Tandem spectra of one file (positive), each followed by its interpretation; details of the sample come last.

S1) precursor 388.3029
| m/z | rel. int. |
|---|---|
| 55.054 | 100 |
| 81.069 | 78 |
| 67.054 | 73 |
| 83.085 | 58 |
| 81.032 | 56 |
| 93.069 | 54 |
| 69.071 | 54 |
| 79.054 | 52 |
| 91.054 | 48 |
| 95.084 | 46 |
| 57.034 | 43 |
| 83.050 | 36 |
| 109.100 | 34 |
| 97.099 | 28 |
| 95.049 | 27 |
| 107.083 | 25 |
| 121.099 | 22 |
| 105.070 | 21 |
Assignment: Ion formula probably C21H42NO5+. Confidence 0.83. Retention 39.9 min.

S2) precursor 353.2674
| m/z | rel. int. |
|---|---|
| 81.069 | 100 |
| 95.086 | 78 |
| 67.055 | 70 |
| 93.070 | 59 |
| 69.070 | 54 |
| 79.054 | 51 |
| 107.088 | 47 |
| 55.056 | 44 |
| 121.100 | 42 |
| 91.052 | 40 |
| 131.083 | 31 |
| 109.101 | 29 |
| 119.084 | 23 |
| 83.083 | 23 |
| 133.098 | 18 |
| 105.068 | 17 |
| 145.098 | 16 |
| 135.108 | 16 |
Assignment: Likely the lipid MG 18:3 (C21H36O4, [M+H]+). Confidence 0.76. Retention 40.0 min.

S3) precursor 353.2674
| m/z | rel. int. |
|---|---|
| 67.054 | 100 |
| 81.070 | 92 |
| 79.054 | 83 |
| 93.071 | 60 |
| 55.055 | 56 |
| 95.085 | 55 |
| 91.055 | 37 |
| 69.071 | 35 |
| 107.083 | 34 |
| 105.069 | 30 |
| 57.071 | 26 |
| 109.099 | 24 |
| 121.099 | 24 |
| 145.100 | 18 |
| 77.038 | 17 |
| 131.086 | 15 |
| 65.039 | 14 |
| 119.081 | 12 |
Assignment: Likely the lipid MG 18:3 (C21H36O4, [M+H]+). Confidence 0.76. Retention 40.0 min.

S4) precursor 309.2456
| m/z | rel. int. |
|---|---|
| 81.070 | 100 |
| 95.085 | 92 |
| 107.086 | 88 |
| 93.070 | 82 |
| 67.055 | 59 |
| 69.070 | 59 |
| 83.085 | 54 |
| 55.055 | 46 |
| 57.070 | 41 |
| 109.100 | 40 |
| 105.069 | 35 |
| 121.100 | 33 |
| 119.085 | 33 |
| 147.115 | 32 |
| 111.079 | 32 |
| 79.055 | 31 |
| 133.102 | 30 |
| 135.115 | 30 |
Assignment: Low-mass fragments fit 107.086 C8H11+, 95.085 C7H11+, 93.070 C7H9+, 81.070 C6H9+, 67.055 C5H7+. Retention 40.0 min.

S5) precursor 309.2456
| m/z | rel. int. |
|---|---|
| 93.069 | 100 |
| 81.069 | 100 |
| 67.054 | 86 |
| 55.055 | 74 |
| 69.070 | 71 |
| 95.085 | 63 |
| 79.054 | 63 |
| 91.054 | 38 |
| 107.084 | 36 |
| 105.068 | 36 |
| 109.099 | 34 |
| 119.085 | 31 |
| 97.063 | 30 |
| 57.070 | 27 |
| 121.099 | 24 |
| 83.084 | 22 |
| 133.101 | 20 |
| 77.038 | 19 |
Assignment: Low-mass fragments fit 91.054 C7H7+, 79.054 C6H7+, 69.070 C5H9+, 67.054 C5H7+, 55.055 C4H7+. Possible markers: 91.054 (benzyl or tropylium). Retention 40.0 min.

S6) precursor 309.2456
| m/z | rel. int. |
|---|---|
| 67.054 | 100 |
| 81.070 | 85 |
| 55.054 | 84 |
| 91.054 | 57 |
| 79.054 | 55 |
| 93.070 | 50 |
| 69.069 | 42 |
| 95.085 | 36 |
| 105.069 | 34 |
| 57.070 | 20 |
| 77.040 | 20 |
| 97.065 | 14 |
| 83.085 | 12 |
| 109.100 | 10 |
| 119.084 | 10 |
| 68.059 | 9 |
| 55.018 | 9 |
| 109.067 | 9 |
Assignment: Low-mass fragments fit 93.070 C7H9+, 81.070 C6H9+, 69.069 C5H9+, 67.054 C5H7+, 55.054 C4H7+. Retention 40.0 min.

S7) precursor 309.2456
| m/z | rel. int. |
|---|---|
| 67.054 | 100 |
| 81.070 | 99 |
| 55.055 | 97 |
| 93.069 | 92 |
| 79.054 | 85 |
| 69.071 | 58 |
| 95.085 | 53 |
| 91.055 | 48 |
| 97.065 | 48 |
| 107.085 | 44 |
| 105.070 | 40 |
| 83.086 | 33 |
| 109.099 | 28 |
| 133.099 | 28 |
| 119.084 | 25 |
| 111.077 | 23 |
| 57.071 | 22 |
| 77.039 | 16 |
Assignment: Low-mass fragments fit 81.070 C6H9+, 79.054 C6H7+, 69.071 C5H9+, 67.054 C5H7+, 55.055 C4H7+. Retention 40.0 min.

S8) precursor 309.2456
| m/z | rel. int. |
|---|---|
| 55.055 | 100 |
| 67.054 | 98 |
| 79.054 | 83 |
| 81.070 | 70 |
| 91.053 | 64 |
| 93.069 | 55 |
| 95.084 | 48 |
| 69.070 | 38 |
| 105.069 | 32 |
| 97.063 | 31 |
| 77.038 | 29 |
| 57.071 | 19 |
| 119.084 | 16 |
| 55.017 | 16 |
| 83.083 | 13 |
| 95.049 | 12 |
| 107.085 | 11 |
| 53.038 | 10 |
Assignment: Low-mass fragments fit 81.070 C6H9+, 69.070 C5H9+, 67.054 C5H7+, 57.071 C4H9+, 55.055 C4H7+. Retention 40.0 min.

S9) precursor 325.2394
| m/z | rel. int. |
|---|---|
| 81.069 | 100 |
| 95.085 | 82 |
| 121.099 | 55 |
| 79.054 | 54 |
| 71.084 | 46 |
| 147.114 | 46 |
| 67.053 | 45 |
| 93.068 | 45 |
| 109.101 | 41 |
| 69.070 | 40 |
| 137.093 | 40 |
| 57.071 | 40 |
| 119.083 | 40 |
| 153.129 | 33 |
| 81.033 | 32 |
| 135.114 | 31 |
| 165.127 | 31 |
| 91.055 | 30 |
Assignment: Low-mass fragments fit 109.101 C8H13+, 95.085 C7H11+, 79.054 C6H7+, 71.084 C5H11+, 69.070 C5H9+. Retention 40.0 min.

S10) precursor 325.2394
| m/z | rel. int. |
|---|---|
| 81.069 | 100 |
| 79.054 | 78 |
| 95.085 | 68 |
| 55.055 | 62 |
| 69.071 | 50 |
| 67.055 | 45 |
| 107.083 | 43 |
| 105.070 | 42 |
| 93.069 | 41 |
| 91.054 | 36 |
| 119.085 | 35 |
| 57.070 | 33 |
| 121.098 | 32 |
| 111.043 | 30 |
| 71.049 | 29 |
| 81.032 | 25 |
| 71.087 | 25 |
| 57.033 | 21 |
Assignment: Low-mass fragments fit 105.070 C8H9+, 79.054 C6H7+, 69.071 C5H9+, 67.055 C5H7+, 55.055 C4H7+. Retention 40.1 min.

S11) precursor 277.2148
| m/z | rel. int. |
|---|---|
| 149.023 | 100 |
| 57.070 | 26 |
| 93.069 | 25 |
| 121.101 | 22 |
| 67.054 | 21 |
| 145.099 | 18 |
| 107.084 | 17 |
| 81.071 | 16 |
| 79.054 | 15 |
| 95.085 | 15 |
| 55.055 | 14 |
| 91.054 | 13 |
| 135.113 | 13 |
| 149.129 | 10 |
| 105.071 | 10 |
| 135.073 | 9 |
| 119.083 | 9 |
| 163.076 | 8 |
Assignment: Ion formula C18H29O2+; adduct and structure open. Confidence 1.00. Retention 40.1 min.

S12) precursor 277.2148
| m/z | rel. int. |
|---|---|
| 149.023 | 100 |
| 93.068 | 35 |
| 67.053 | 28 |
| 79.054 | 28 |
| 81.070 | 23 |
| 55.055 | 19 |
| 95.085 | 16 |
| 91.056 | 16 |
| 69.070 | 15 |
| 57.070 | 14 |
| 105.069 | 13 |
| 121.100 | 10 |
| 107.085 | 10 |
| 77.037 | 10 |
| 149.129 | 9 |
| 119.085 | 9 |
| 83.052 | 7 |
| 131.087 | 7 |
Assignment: Ion formula C18H29O2+; adduct and structure open. Confidence 0.99. Retention 40.1 min.

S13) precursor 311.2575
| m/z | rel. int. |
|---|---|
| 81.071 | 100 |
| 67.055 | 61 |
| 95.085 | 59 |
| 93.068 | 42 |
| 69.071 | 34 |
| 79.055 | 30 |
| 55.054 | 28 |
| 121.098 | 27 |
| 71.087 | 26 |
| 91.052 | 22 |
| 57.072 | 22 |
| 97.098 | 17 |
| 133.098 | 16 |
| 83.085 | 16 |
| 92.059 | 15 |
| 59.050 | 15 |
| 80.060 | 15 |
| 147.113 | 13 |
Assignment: Ion formula C19H35O3+; adduct and structure open. This scan alone may not settle the call. Confidence 0.98. Retention 40.2 min.

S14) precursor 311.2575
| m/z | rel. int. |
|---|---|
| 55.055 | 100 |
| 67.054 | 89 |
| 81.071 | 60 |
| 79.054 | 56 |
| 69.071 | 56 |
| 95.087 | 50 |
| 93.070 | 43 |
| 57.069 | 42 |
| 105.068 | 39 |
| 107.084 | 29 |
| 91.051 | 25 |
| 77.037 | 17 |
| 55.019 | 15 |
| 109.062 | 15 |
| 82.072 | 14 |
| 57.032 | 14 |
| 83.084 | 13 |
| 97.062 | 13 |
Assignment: A weak lead: FA 18:2;O methyl ester, C19H34O3, [M+H]+. Confidence 0.50. Retention 40.2 min.

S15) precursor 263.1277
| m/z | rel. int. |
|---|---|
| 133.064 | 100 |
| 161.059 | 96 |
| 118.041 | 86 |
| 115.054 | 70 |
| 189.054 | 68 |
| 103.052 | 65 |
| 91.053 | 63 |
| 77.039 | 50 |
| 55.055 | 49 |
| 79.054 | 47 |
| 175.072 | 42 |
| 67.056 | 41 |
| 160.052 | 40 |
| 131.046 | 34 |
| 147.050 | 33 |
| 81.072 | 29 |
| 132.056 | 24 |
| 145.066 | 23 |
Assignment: Ion formula probably C15H19O4+. This scan alone may not settle the call. Confidence 0.77. Retention 40.2 min.

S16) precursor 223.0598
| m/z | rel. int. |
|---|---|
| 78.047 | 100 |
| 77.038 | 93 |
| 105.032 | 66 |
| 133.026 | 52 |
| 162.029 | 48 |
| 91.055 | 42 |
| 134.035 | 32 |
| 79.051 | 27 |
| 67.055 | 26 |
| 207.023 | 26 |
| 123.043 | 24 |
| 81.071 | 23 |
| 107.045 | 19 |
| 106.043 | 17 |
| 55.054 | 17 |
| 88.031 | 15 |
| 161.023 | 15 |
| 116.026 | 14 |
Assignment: [M+H]+ of C11H10O5; probably Isofraxidin, COc1cc2ccc(=O)oc2c(OC)c1O or a near isomer. Likely class: Coumarins and derivatives. Confidence 0.81. Retention 40.3 min.
Possible structures for C11H10O5 [M+H]+ (probability): Isofraxidin, COc1cc2ccc(=O)oc2c(OC)c1O 8%; Fraxidin, COc1cc2ccc(=O)oc2c(O)c1OC 8%; not listed 84%

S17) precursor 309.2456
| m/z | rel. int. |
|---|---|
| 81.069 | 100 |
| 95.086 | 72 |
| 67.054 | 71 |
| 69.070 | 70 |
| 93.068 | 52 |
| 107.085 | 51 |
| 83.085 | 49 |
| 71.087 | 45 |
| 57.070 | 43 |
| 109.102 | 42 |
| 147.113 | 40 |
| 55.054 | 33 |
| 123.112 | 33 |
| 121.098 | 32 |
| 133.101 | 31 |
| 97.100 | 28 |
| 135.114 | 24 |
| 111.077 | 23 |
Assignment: Low-mass fragments fit 95.086 C7H11+, 83.085 C6H11+, 81.069 C6H9+, 69.070 C5H9+, 67.054 C5H7+. Retention 40.3 min.

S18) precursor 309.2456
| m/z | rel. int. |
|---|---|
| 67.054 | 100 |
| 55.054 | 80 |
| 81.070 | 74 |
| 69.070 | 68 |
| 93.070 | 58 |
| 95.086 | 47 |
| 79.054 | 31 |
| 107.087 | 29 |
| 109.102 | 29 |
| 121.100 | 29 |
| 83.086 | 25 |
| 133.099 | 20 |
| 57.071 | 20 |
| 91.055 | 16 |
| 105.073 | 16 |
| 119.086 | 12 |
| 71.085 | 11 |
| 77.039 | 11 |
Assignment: Low-mass fragments fit 93.070 C7H9+, 81.070 C6H9+, 69.070 C5H9+, 67.054 C5H7+, 55.054 C4H7+. Retention 40.3 min.

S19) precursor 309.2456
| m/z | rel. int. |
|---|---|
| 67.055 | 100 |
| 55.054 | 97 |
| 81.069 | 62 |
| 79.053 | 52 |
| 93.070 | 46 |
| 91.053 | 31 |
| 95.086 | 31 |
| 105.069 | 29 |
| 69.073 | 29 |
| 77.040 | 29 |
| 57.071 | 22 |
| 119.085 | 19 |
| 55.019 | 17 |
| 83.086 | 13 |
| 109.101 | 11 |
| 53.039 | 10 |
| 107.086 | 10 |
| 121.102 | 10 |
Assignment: Low-mass fragments fit 95.086 C7H11+, 93.070 C7H9+, 67.055 C5H7+, 57.071 C4H9+, 55.054 C4H7+. Retention 40.3 min.

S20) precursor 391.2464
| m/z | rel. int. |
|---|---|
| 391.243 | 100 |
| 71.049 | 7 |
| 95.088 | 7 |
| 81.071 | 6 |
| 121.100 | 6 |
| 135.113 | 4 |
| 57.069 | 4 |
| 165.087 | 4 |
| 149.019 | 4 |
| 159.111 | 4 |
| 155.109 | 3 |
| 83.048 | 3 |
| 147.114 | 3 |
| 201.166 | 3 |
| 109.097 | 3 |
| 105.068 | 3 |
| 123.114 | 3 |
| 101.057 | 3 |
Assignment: Ion formula probably C23H35O5+. Retention 40.3 min.

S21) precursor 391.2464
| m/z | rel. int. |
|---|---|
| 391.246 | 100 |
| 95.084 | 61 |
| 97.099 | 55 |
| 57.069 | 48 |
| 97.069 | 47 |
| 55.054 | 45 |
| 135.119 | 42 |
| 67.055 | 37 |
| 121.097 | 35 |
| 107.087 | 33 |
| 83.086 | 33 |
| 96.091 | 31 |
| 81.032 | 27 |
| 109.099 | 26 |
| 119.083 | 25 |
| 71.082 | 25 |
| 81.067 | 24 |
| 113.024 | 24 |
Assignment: Ion formula probably C23H35O5+. Retention 40.3 min.

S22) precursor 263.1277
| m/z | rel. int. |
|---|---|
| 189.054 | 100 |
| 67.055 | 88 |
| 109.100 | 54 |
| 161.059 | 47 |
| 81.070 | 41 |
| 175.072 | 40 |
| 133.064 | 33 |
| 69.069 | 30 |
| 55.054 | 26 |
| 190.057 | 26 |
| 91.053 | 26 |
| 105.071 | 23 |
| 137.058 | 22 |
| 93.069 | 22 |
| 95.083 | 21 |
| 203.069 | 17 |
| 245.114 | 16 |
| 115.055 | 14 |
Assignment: Ion formula probably C15H19O4+. Confidence 0.81. Retention 40.3 min.

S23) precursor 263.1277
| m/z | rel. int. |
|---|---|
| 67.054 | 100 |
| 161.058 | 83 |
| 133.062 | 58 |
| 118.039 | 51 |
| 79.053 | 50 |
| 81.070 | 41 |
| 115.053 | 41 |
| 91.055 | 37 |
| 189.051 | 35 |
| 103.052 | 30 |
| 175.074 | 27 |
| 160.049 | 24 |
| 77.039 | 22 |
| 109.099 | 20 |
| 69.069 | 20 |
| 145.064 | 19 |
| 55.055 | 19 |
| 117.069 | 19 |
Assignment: Ion formula probably C15H19O4+. This scan alone may not settle the call. Confidence 0.79. Retention 40.3 min.

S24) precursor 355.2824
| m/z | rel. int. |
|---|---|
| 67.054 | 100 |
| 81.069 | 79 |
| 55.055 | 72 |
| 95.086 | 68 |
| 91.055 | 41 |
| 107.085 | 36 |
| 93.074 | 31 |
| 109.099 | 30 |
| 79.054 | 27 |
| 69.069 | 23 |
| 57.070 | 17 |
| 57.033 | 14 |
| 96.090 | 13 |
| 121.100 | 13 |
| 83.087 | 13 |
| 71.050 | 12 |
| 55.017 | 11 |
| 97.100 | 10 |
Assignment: Ion formula C21H39O4+; adduct and structure open. This scan alone may not settle the call. Confidence 0.95. Retention 40.4 min.

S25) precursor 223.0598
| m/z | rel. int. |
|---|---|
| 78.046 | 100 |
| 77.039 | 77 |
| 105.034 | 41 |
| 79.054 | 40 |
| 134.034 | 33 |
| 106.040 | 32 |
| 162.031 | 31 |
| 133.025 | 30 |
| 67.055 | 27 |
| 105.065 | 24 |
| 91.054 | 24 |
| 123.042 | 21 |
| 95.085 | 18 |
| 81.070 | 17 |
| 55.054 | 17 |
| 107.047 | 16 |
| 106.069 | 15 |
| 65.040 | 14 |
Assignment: Tentatively Fraxidin, COc1cc2ccc(=O)oc2c(O)c1OC or a related isomer (C11H10O5, [M+H]+). Likely class: Coumarins and derivatives. Confidence 0.64. Retention 40.4 min.
Possible structures for C11H10O5 [M+H]+ (probability): Fraxidin, COc1cc2ccc(=O)oc2c(O)c1OC 6%; Isofraxidin, COc1cc2ccc(=O)oc2c(OC)c1O 6%; not listed 88%

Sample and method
Organism: Sarcandra hainanensis
Acquired on: 6520B Q-TOF LC/MS
Preparation in this study: Plant extract analysed by UPLC-MS/MS on an Agilent 6520B Q-TOF in positive mode, with separate acquisitions for precursor ranges 200-400, 400-600 and 600-1000.
Study design: UPLC-MS/MS profiling of a Sarcandra hainanensis plant extract to discover lindenane sesquiterpenoids. Runs differ only by the precursor m/z range acquired; there is no comparison between experimental groups.
Material: plant extract
Data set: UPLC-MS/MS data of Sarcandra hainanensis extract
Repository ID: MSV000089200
